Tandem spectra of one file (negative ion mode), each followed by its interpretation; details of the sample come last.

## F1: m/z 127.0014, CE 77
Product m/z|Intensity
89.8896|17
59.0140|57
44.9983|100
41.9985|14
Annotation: Probably not a sample metabolite as such: salt cluster ion, C3H4O4Na-. (p = 0.97). It comes off at 735 s.

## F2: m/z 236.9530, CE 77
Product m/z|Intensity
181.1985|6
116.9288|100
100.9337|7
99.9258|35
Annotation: Reads as inorganic or metal-containing ion. This scan alone may not settle the call. (p = 0.78). It comes off at 735 s.

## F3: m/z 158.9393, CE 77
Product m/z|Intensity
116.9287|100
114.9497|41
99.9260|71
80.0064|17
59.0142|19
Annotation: Reads as inorganic or metal-containing ion. (p = 0.80). It comes off at 735 s.

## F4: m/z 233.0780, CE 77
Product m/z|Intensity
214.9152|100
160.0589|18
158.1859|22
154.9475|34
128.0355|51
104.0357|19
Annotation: Likely formula C8H14N2O6 ([M-H]-, ion C8H13N2O6-). It comes off at 736 s.

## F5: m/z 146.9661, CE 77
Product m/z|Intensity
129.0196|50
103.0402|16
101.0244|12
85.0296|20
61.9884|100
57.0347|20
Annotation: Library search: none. Formula: undetermined. The spectrum may be mixed. It comes off at 737 s.

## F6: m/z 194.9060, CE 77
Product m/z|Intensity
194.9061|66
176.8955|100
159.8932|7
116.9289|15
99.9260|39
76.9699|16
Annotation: Reads as inorganic or metal-containing ion. (p = 0.80). It comes off at 737 s.

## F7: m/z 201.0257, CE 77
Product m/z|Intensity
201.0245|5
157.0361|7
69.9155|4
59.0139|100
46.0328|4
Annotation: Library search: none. Tentative formulas, best first: C5H13O4S2- (score 0.09, explains 48%). It comes off at 737 s.

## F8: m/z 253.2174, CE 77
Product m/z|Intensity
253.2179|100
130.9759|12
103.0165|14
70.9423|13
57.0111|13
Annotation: Ion formula C16H29O2-; adduct and structure open. It comes off at 737 s.

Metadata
Organism or sample type: Escherichia coli
Acquired on: Thermo Orbitrap Exploris 240
Strain: clinical isolate
Time: 0 h
Material: bacterial cell pellet
Dose: 4x MIC
Study: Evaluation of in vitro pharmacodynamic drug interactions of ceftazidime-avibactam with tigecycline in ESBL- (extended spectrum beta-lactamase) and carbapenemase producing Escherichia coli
